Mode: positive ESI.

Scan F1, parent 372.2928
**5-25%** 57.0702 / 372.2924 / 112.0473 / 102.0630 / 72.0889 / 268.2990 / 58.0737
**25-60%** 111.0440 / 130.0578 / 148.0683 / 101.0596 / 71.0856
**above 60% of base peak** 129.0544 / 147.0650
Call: Best ion formula, uncertain: C21H42NO2S+. This spectrum alone may not be enough to confirm it. Some main peaks are unassigned, so the spectrum may be mixed. The spectrum may be mixed. Observed at 10.6 min. Energy setting: 27.5.

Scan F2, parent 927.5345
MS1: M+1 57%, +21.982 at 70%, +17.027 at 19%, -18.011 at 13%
**below 5%** 97.1011 [C7H13+] / 121.1011 [C9H13+] / 67.0545 / 684.0063 / 123.1162 / 845.5265 / 69.0698
**5-25%** 95.0854 [C7H11+] / 83.0855 [C6H11+] / 81.0697 [C6H9+] / 109.1009 [C8H13+] / 135.1166 [C10H15+]
**above 60% of base peak** 339.2887 [C21H39O3+] / 337.2725 [C21H37O3+]
Call: [M+H]+ of C45H84O15P2; a weak lead is CCCCCC=CC=CCCCCCCCCC(=O)OCC(O)COP(=O)(O)OCC(O)COP(=O)(O)OCC(O)COC(=O)CCCCCCCCCC=CCCCCCC or something close to it. (p = 0.50). Observed at 10.7 min. Energy setting: 27.5.
Candidates for C45H84O15P2 [M+H]+, with the chance of each: CCCCCC=CC=CCCCCCCCCC(=O)OCC(O)COP(=O)(O)OCC(O)COP(=O)(O)OCC(O)COC(=O)CCCCCCCCCC=CCCCCCC 0.50; none of these 0.50

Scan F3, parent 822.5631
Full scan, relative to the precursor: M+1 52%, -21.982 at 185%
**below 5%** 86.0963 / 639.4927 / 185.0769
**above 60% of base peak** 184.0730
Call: Ion C46H81NO9P+, likely [M+H]+ of C46H80NO9P; structure open. (p = 0.88). Observed at 10.8 min. Energy setting: 27.5.

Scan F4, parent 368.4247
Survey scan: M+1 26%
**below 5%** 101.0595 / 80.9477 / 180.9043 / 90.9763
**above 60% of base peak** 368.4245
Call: Best ion formula, uncertain: C25H54N+. Observed at 10.6 min. Energy setting: 27.5.

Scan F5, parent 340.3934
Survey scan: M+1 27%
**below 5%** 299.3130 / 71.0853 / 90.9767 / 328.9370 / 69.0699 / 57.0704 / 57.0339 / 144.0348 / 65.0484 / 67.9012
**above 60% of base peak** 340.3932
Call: Best ion formula, uncertain: C23H50N+. This scan alone may not settle the call. Observed at 10.6 min. Energy setting: 27.5.

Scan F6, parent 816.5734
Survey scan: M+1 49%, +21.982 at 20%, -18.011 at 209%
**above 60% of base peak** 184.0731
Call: Ion C44H83NO10P+, likely [M+H]+ of C44H82NO10P; structure open. (p = 0.81). Observed at 10.6 min. Energy setting: 27.5.
Candidates for C44H82NO10P [M+H]+, with the chance of each: CCCCCCCCCCCCCCCCOCC(COP(=O)([O-])OCC[N+](C)(C)C)OC(=O)CCCC=CCC1C2CC(OO2)C1C=CC(O)CCCCC 0.12; none of these 0.88

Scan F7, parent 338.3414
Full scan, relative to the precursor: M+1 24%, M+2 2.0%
**25-60%** 321.3147 [C22H41O+ (NH3 lost)] / 303.3044 [C22H39+ (H2O + NH3 lost)] / 81.0699 [C6H9+] / 111.1167 [C8H15+] / 57.0703 [C4H9+] / 135.1163 [C10H15+] / 109.1011 [C8H13+] / 71.0856 [C5H11+] / 121.1011 [C9H13+]
**above 60% of base peak** 338.3412 [precursor] / 97.1011 [C7H13+] / 83.0854 [C6H11+] / 95.0854 [C7H11+] / 69.0699 [C5H9+]
Call: Ion C22H44NO+, likely [M+H]+ of C22H43NO; structure open. (p = 0.95). Observed at 10.8 min. Energy setting: 27.5.

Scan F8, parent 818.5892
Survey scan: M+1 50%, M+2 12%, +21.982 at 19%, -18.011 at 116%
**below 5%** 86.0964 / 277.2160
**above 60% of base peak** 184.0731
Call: Likely the lipid PC 36:2;O2 (C44H84NO10P, [M+H]+). (p = 0.82). Observed at 10.8 min. Energy setting: 27.5.

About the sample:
Acquired on: Thermo Q Exactive Orbitrap
Method: positive mode
Run type: pooled QC
This injection: genotype: CHCHD10 S55L Het; sample source: Heart; treatment: Control Diet
Title: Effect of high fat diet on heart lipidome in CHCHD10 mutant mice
